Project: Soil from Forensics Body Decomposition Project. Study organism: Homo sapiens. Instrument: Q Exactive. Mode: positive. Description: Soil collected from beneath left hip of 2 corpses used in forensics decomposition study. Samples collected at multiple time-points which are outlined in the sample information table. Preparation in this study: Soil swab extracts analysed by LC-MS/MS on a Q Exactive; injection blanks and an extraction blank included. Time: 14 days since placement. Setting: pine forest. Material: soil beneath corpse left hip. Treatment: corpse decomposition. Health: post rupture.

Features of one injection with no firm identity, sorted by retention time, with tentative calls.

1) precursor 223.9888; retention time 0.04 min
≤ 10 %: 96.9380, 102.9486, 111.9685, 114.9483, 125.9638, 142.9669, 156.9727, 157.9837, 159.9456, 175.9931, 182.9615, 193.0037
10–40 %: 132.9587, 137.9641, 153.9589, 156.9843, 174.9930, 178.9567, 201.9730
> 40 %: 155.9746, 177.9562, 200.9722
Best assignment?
Likely inorganic or metal-containing ion.

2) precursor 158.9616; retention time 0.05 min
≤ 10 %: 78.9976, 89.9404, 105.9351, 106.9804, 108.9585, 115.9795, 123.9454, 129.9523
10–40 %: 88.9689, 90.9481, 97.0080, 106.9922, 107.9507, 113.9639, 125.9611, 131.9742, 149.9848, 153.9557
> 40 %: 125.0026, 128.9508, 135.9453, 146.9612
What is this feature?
Likely inorganic or metal-containing ion.

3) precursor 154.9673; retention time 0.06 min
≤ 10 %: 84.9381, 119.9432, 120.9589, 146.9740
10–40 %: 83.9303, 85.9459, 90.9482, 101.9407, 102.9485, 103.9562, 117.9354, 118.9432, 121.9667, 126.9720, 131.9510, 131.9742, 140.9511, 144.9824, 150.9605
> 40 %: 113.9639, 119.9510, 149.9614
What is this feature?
Likely inorganic or metal-containing ion.

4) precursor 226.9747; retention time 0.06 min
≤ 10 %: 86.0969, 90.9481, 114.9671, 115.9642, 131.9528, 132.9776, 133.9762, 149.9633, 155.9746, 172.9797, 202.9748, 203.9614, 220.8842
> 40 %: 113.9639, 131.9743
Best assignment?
Likely inorganic or metal-containing ion.

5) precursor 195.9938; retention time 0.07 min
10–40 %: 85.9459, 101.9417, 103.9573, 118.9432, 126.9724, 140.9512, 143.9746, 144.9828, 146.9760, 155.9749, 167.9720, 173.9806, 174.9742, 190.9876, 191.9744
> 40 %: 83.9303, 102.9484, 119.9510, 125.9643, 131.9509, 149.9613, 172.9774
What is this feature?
Likely inorganic or metal-containing ion.

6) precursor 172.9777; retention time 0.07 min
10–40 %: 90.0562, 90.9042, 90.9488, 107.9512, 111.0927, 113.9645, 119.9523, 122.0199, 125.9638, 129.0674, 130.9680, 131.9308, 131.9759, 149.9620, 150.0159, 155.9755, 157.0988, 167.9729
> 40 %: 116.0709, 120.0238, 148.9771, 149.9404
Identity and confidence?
Likely inorganic or metal-containing ion.

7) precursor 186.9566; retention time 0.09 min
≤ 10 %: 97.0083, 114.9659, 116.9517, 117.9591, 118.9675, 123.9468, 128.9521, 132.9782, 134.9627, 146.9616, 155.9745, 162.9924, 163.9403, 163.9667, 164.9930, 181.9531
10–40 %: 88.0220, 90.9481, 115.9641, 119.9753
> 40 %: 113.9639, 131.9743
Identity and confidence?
Likely inorganic or metal-containing ion.

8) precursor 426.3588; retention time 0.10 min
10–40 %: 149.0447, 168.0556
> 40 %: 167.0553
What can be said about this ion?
Likely siloxane background ion.

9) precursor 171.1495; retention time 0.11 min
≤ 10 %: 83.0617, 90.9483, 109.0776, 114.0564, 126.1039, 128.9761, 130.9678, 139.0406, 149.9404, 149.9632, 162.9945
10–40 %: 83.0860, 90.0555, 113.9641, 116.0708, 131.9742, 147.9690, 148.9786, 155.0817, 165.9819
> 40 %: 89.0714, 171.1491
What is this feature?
Best ion formula, uncertain: C9H19N2O+. This scan alone may not settle the call.

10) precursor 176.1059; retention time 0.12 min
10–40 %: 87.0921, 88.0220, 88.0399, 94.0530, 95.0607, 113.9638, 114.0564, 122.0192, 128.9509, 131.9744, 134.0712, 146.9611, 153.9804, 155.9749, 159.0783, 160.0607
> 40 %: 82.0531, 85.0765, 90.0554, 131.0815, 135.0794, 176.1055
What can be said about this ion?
Small ions: 134.0712 C7H8N3+.

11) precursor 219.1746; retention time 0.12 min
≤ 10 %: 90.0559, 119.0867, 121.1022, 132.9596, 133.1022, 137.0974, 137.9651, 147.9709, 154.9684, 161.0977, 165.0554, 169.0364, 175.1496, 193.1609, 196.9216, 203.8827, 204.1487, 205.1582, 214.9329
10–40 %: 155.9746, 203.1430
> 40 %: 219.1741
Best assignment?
Best ion formula, uncertain: C15H23O+. This scan alone may not settle the call.

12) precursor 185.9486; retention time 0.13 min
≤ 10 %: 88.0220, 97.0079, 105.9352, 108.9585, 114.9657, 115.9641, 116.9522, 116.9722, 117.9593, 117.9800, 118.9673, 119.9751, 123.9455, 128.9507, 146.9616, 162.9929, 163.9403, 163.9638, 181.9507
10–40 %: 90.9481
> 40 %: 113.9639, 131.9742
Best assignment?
Likely inorganic or metal-containing ion.

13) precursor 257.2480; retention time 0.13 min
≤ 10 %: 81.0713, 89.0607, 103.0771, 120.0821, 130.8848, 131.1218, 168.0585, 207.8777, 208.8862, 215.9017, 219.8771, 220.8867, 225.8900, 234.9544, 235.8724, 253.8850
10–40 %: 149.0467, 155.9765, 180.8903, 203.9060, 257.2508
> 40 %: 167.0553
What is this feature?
Likely siloxane background ion. This scan alone may not settle the call.

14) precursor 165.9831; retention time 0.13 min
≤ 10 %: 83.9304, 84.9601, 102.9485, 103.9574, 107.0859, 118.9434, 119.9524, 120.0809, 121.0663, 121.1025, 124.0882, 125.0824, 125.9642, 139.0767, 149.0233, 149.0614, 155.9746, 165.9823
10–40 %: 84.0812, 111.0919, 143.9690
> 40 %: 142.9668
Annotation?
Likely inorganic or metal-containing ion. This scan alone may not settle the call.

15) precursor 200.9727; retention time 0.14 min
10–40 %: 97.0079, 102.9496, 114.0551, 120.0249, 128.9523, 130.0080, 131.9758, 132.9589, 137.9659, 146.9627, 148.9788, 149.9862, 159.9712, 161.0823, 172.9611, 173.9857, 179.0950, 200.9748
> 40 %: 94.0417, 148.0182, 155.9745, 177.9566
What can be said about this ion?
Likely inorganic or metal-containing ion.

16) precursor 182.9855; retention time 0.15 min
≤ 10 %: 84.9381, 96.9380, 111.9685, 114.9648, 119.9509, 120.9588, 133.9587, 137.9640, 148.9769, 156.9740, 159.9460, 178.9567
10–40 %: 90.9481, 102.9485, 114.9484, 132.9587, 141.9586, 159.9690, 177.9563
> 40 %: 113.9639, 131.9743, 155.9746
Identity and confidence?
Likely inorganic or metal-containing ion.

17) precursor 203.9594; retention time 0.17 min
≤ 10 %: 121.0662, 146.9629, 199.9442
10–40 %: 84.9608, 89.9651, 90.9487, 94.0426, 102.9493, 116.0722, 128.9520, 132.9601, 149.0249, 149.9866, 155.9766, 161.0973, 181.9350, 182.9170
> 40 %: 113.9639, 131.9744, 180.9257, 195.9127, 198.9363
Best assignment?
Likely inorganic or metal-containing ion.

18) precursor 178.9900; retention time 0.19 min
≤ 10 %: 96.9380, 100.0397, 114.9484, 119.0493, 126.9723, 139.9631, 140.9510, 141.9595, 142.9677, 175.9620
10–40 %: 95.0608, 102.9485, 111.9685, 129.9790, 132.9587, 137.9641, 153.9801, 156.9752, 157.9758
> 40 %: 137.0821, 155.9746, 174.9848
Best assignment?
Likely inorganic or metal-containing ion.

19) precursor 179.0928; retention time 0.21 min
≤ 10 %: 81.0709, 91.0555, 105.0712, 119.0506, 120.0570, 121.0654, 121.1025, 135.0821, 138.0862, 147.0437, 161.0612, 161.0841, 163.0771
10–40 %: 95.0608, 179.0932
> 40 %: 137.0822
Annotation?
Best ion formula, uncertain: C8H11N4O+. This scan alone may not settle the call.
Peaks:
179.0932: precursor
137.0822: C6H9N4+ loss of C2H2O
95.0608: C5H7N2+ loss of C3H4N2O

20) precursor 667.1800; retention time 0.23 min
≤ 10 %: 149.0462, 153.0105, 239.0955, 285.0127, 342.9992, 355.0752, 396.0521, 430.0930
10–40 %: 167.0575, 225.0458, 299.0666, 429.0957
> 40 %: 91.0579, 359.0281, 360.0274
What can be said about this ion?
Likely siloxane background ion.

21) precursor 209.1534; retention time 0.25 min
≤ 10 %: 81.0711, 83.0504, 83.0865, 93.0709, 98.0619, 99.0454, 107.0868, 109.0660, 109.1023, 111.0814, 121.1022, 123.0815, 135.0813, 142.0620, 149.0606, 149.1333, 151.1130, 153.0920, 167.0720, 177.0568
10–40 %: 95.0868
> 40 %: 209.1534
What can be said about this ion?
The ion is C13H21O2+.

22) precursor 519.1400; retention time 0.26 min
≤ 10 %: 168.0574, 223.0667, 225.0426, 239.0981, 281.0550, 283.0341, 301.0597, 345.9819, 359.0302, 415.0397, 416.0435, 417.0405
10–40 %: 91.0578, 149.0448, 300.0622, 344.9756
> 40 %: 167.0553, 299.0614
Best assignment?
Likely siloxane background ion.
